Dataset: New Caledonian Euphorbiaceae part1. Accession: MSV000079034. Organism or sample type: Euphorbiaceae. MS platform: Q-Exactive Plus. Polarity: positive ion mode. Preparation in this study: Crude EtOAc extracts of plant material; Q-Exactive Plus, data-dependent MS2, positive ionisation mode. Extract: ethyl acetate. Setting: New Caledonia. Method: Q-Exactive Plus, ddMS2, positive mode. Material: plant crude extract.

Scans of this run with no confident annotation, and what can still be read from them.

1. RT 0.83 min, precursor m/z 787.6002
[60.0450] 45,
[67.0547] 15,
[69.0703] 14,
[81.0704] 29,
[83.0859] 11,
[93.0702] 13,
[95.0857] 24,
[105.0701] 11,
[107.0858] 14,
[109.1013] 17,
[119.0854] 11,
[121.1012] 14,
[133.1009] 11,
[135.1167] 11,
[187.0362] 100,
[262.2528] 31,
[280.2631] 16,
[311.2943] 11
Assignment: Low-mass fragments fit 119.0854 C9H11+, 109.1013 C8H13+, 107.0858 C8H11+, 105.0701 C8H9+, 95.0857 C7H11+, 93.0702 C7H9+, 83.0859 C6H11+, 81.0704 C6H9+, 69.0703 C5H9+, 67.0547 C5H7+.

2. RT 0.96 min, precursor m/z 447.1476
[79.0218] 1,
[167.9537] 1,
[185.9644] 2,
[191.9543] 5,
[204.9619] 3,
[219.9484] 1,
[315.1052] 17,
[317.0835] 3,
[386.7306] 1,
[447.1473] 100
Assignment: Not annotated.

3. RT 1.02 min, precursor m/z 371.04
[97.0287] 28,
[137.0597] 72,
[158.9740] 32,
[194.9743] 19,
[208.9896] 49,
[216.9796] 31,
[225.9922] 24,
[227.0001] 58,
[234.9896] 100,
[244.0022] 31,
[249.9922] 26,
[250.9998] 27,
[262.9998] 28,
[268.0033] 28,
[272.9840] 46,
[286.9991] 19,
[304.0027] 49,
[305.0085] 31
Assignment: Probably not a sample metabolite as such: iron adduct ion, FeC14H19O8+.

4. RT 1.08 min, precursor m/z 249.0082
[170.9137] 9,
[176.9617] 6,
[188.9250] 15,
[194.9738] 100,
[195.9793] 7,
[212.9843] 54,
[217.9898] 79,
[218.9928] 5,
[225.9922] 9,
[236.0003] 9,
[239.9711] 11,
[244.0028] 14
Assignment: Reads as inorganic or metal-containing ion.

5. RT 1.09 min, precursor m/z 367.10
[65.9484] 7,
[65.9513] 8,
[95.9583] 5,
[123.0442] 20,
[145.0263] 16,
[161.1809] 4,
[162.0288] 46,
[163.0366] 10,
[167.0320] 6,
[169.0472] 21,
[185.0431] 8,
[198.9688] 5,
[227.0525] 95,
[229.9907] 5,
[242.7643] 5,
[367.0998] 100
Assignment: Low-mass fragments fit 123.0442 C7H7O2+.

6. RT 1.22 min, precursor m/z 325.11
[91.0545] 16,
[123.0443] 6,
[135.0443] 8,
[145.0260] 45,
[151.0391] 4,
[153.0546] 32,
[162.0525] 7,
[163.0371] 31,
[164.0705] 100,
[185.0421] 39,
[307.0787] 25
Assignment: Low-mass fragments fit 153.0546 C8H9O3+, 123.0443 C7H7O2+, 91.0545 C7H7+.

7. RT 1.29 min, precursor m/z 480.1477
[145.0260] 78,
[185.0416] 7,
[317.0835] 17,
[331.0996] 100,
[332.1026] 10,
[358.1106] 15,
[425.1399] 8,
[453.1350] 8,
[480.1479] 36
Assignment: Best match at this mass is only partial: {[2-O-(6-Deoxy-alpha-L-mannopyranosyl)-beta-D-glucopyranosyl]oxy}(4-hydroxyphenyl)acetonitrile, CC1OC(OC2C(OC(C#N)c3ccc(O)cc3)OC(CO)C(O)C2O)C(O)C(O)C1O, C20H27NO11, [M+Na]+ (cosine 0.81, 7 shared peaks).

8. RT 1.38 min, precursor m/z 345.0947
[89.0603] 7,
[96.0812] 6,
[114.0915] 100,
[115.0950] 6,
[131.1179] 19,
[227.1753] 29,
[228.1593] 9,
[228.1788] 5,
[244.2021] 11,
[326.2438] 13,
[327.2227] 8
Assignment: Low-mass fragments fit 131.1179 C6H15N2O+, 114.0915 C6H12NO+, 96.0812 C6H10N+, 89.0603 C4H9O2+.
